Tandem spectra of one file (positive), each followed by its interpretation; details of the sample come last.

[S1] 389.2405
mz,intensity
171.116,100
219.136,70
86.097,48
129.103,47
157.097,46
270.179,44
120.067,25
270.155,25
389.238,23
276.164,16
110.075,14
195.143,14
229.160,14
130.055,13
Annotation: C17H33N4O6+; most likely C17H32N4O6 as [M+H]+. No structure assigned. Likely class: Polypeptides. A better scan would help confirm this. Estimated probability 0.93. Retention 107 s.
Fragment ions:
  86.097 C5H12N+
  120.067 C4H10NO3+
  129.103 C6H13N2O+
  157.097 C7H13N2O2+
  171.116 C13H15+
  195.143 C6H19N4O3+
  270.179 C13H24N3O3+
  389.238 C17H33N4O6+ precursor

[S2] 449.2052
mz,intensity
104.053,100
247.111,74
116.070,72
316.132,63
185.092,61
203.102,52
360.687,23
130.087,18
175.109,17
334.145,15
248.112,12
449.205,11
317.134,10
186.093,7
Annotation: [M+H]+ of C18H32N4O7S; probably CSCCC(NC(=O)C(NC(=O)C(N)C(C)O)C(C)O)C(=O)N1CCCC1C(=O)O or a near isomer. Likely class: Carboxylic acids and derivatives. Estimated probability 0.77. Retention 109 s.
Candidates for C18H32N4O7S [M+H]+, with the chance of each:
  CSCCC(NC(=O)C(NC(=O)C(N)C(C)O)C(C)O)C(=O)N1CCCC1C(=O)O 0.77
  none of these 0.23
Fragment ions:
  104.053 C4H10NS+
  116.070 C5H10NO2+
  130.087 C6H12NO2+
  185.092 C8H13N2O3+
  203.102 C8H15N2O4+
  247.111 C10H19N2O3S+
  449.205 C18H33N4O7S+ precursor

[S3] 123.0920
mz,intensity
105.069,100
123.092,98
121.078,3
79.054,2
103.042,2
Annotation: Ion formula probably C7H11N2+. Retention 112 s.

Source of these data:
Source given for the study: Escherichia coli
Acquired on: maXis 4G
Medium: tryptic soy broth
Material: culture supernatant
Extract: solid-phase extraction, methanol eluate
Study: AMG Bloom Attack
